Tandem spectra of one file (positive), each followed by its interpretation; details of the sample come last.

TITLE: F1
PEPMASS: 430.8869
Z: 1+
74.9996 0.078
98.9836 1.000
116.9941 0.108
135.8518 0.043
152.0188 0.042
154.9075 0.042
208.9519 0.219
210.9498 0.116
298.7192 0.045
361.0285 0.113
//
Likely inorganic or metal-containing ion. Confidence 0.80. Observed at 6 s.

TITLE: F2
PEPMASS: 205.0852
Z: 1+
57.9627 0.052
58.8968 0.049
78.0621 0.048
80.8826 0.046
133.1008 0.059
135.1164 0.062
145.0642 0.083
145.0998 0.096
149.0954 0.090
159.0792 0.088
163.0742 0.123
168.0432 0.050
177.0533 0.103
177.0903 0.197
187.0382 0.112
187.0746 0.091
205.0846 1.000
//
Best ion formula, uncertain: C12H13O3+. Confidence 0.85. Observed at 10 s.
Assigned peaks: m/z 205.0846 C12H13O3+ precursor; m/z 187.0746 C12H11O2+ (H2O lost); m/z 177.0903 C11H13O2+ (CO lost); m/z 177.0533 C10H9O3+ (C2H4 lost); m/z 163.0742 C10H11O2+ (C2H2O lost); m/z 159.0792 C11H11O+ (CH2O2 lost); m/z 149.0954 C10H13O+ (C2O2 lost); m/z 145.0642 C10H9O+ (C2H4O2 lost); m/z 133.1008 C10H13+ (C2O3 lost)

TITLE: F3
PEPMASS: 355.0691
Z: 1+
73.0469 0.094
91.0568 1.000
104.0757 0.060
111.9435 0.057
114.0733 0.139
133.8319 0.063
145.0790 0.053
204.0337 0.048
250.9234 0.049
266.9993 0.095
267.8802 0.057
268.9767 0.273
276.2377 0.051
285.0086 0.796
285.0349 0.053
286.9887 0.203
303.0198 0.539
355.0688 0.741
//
Likely siloxane background ion. A better scan would help confirm this. Confidence 0.93. Observed at 18 s.

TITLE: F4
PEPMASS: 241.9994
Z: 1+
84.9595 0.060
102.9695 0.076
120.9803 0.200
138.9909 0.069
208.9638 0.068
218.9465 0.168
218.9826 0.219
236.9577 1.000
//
Likely inorganic or metal-containing ion. Confidence 0.80. Observed at 33 s.

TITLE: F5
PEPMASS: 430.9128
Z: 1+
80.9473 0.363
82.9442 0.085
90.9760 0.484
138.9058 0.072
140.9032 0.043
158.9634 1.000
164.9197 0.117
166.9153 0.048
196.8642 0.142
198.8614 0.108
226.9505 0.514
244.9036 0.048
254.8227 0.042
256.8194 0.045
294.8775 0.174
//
Likely inorganic or metal-containing ion. Confidence 0.80. Observed at 35 s.

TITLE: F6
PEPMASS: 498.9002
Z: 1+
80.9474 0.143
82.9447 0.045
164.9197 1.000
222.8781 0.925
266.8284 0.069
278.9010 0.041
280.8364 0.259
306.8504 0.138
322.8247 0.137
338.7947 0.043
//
Likely inorganic or metal-containing ion. Confidence 0.80. Observed at 36 s.

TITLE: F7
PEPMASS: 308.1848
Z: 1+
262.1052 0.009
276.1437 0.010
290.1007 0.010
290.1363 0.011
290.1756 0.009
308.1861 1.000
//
Best ion formula, uncertain: C17H26NO4+. A better scan would help confirm this. Observed at 41 s.

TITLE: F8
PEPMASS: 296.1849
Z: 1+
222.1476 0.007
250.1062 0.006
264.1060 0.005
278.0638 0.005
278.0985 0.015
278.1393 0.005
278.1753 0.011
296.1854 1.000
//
Best ion formula, uncertain: C16H26NO4+. Another ion of the same compound would help confirm this. Observed at 41 s.

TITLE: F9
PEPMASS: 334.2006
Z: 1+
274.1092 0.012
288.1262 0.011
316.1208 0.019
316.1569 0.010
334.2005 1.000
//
Best ion formula, uncertain: C19H28NO4+. Observed at 44 s.

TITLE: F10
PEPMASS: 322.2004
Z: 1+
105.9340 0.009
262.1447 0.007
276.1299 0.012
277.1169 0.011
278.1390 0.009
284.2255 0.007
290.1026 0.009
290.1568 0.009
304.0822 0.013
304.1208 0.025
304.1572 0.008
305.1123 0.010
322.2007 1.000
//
Best ion formula, uncertain: C18H28NO4+. A better scan would help confirm this. Observed at 44 s.

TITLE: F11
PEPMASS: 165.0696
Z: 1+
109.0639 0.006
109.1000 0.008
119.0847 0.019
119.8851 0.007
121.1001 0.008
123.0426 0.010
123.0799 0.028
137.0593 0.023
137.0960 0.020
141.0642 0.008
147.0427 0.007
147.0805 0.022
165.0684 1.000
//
Formula: undetermined. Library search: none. Observed at 46 s.

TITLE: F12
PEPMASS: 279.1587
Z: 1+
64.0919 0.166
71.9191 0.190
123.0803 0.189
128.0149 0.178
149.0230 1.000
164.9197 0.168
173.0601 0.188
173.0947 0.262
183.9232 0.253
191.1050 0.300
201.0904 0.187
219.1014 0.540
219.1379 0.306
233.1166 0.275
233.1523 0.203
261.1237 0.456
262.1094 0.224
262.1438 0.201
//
Ion C16H23O4+, likely [M+H]+ of C16H22O4; structure open. Class: Benzene and substituted derivatives. Confidence 0.80. Observed at 47 s.
Assigned peaks: m/z 233.1523 C15H21O2+ (CH2O2 lost); m/z 233.1166 C14H17O3+ (C2H6O lost); m/z 219.1379 C14H19O2+ (C2H4O2 lost); m/z 219.1014 C13H15O3+ (C3H8O lost); m/z 201.0904 C13H13O2+ (C3H10O2 lost); m/z 191.1050 C12H15O2+ (C4H8O2 lost); m/z 173.0947 C12H13O+; m/z 149.0230 C8H5O3+; m/z 123.0803 C8H11O+

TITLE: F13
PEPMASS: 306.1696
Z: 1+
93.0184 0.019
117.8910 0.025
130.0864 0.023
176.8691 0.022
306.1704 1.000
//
Best ion formula, uncertain: C17H24NO4+. A better scan would help confirm this. Observed at 48 s.

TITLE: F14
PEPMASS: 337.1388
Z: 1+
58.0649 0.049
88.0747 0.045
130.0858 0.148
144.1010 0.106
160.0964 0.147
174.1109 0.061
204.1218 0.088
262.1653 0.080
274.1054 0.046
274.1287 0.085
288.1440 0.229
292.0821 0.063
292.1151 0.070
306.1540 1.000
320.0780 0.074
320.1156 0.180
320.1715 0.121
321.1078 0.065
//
Best ion formula, uncertain: C16H21N2O6+. A better scan would help confirm this. Some main peaks are unassigned, so the spectrum may be mixed. Observed at 55 s.

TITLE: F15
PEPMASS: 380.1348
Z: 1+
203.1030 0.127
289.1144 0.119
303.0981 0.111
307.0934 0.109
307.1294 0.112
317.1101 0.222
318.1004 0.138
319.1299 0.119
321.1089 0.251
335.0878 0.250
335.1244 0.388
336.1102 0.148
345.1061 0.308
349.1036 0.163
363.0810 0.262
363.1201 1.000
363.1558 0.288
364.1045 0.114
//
Likely metal adduct ion. Confidence 0.60. Observed at 55 s.

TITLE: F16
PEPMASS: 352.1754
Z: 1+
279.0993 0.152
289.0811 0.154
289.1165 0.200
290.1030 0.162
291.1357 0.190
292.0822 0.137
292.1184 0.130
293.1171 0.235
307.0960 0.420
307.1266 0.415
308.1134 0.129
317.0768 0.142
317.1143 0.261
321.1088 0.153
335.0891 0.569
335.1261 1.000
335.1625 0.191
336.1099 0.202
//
Likely metal adduct ion. Confidence 0.83. Observed at 57 s.

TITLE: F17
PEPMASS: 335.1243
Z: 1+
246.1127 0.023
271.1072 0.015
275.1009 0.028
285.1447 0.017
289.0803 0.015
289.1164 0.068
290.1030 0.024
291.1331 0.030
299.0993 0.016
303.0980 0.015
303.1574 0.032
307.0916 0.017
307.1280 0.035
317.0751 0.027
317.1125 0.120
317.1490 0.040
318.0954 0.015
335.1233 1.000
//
Mass differences fit H2O to 317.1125, CO to 307.1280, CO2 to 291.1331, CH3NO to 290.1030. Formula: undetermined. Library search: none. Observed at 58 s.

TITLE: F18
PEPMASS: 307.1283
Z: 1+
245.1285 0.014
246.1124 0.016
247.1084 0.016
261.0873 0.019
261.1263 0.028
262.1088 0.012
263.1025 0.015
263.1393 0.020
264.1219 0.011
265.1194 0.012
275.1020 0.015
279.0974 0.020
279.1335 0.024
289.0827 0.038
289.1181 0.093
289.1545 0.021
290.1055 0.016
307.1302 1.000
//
Mass differences fit H2O to 289.1181, CO to 279.1335, C2H4 to 279.0974, CH4O to 275.1020. Formula: undetermined. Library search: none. Observed at 59 s.

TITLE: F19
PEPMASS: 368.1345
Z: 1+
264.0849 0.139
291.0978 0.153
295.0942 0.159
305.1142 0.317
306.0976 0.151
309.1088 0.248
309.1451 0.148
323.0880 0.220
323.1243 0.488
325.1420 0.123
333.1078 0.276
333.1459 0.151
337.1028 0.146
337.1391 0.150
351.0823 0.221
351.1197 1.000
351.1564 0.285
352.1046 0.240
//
Likely metal adduct ion. Confidence 0.70. Observed at 62 s.

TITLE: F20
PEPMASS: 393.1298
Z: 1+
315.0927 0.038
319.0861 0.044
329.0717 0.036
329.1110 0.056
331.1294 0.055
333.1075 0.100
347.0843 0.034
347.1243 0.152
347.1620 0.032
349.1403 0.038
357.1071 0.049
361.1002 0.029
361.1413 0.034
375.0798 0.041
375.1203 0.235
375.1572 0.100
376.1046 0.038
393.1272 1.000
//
Mass differences fit 2 H2O to 357.1071, CO2 to 349.1403, CH2O2 to 347.1243, C2H4O2 to 333.1075. Formula: undetermined. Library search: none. Observed at 62 s.

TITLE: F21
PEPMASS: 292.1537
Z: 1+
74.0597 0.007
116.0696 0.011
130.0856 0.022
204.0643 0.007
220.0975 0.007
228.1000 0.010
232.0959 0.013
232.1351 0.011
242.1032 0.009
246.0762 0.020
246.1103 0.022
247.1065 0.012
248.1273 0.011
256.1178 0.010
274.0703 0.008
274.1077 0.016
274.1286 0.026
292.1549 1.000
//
Mass differences fit C2H6O to 246.1103. Low-mass fragments fit 130.0856 C6H12NO2+, 116.0696 C5H10NO2+, 74.0597 C3H8NO+. Formula: undetermined. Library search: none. Observed at 63 s.

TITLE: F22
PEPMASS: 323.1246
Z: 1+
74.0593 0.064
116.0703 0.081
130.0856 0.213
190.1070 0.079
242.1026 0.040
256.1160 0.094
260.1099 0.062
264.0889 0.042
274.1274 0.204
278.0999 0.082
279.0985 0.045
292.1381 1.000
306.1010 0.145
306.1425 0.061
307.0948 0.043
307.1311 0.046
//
Low-mass fragments fit 130.0856 C6H12NO2+, 116.0703 C5H10NO2+, 74.0593 C3H8NO+. Formula: undetermined. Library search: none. Observed at 63 s.

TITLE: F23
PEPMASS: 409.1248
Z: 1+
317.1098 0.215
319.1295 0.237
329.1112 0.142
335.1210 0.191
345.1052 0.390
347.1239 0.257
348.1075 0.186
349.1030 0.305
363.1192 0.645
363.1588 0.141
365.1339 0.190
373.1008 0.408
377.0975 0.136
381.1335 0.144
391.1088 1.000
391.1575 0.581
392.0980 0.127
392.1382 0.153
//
Mass differences fit CH4O to 377.0975, CO2 to 365.1339, CH2O2 to 363.1192, C2H4O2 to 349.1030. Formula: undetermined. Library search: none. Observed at 64 s.

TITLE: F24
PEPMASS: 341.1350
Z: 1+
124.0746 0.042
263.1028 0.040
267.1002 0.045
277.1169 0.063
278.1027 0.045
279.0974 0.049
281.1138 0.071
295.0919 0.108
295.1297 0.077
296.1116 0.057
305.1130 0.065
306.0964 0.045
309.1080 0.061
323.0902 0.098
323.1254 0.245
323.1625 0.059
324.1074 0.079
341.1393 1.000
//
Mass differences fit NH3 to 324.1074, CH2O2 to 295.1297, C2H6O to 295.0919, C2H4O2 to 281.1138. Formula: undetermined. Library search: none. Observed at 64 s.

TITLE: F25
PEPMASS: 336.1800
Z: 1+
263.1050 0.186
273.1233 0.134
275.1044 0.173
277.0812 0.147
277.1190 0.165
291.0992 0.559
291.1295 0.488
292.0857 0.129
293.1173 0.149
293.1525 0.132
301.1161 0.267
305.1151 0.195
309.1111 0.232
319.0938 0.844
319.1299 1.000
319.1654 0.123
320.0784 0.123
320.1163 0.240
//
Best ion formula, uncertain: C18H26NO5+. This spectrum alone may not be enough to confirm it. Some main peaks are unassigned, so the spectrum may be mixed. Observed at 65 s.

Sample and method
Source given for the study: environmental samples
Mass spectrometer: Q Exactive
Study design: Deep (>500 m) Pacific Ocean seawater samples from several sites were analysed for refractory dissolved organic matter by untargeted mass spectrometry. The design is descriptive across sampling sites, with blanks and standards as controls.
This injection: material: deep seawater dissolved organic matter; setting: California Current Ecosystem, deep water (>500 m)
Dataset: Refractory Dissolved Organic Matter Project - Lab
